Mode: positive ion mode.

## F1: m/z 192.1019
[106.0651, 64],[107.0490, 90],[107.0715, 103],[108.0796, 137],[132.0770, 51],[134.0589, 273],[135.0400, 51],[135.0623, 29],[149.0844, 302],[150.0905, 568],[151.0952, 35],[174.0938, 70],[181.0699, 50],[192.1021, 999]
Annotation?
Ion formula probably C11H14NO2+. This spectrum alone may not be enough to confirm it. Estimated probability 0.84. Retention 147 s.
Annotated peaks: 106.0651: C7H8N+ (C4H6O2 lost); 107.0490: C7H7O+ (C4H7NO lost); 149.0844: C9H11NO+•; 150.0905: C9H12NO+ (C2H2O lost); 192.1021: C11H14NO2+ (precursor)

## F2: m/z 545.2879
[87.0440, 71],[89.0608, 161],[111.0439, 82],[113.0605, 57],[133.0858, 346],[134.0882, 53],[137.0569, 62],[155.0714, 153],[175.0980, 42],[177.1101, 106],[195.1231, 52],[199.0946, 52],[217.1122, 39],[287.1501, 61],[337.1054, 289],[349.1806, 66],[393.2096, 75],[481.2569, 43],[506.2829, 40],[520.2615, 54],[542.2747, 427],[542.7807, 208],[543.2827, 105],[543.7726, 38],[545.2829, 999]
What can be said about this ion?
By mass alone: 113.0605 C6H9O2+, 87.0440 C4H7O2+. Retention 223 s.

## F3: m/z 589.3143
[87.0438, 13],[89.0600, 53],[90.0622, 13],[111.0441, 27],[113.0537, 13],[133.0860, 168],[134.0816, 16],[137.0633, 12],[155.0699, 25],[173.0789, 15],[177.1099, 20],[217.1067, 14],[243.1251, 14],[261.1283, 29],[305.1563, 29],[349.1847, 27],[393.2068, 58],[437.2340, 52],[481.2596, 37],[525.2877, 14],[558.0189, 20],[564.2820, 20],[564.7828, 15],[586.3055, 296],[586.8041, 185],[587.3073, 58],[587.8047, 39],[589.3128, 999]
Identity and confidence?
By mass alone: 134.0816 C5H12NO3+, 133.0860 C6H13O3+, 89.0600 C4H9O2+. Retention 227 s.

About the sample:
Species: Leptospira
MS platform: maXis
Study design: Three Leptospira strains were grown in two media, a minimal medium and a medium with vitamin B12, to compare their metabolite profiles. Blanks and standard mixes were run alongside the cultures.
This injection: strain: Manilae; medium: minimal medium; method: C18 LC-MS/MS positive mode, maXis
Project: Leptospira-media-test
Tags: Leptospira media
Repository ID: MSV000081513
